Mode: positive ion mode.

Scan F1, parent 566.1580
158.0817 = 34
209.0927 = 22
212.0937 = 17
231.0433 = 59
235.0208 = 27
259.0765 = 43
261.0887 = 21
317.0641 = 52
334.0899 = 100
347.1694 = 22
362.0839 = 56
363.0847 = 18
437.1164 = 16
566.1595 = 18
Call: Fragments with one fitting formula: 158.0817 C7H12NO3+. Candidate ion formulas, none certain: C26H29N3NaO8S+ (score 0.11, explains 96%). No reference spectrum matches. Eluted at 0.8 min.

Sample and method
Source given for the study: food metagenome
MS platform: maXis
Setting: solid material, frozen
Material: Apple_raw
Food category: food_source_plant
Extract: ethanol-water (19:1)
Method: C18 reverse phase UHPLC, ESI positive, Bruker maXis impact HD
Data set: GFOP - Food - Beverage - Data set 1
